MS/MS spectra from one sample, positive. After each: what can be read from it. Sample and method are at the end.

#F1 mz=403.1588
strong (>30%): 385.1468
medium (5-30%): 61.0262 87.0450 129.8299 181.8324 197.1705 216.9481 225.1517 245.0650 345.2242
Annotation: Tentative composition C18H27O10+. Another ion of the same compound would help confirm this. Eluted at 3.6 min.

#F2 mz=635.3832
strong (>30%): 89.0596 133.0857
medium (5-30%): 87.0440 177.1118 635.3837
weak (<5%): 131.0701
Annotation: [M+H]+ of C28H58O15, probably HO-PEG14-OH, OCCOCCOCCOCCOCCOCCOCCOCCOCCOCCOCCOCCOCCOCCO. Class: Organooxygen compounds. Eluted at 3.6 min.
Possible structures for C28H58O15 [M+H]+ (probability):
  HO-PEG14-OH, OCCOCCOCCOCCOCCOCCOCCOCCOCCOCCOCCOCCOCCOCCO: 0.83
  other: 0.17

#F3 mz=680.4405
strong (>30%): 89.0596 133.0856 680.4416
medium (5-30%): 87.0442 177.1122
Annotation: Fragments: 89.0596 C4H9O2+, 87.0442 C4H7O2+. C30H66NO15+; most likely C30H62O15 as [M+NH4]+. No structure assigned. Class: Organooxygen compounds. Eluted at 3.6 min.
Possible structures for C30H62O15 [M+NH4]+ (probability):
  CCOCCOCCOCCOCCOCCOCCOCCOCCOCCOCCOCCOCCOCCOCCO: 0.43
  OCCOCCOCCOCCOCCOCCOCCCCOCCOCCOCCOCCOCCOCCOCCO: 0.17
  other: 0.40

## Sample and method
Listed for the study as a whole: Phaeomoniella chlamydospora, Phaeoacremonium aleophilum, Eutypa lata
Acquired on: Q Exactive
Material: fungal culture extract
Title: Fungal Siderophores
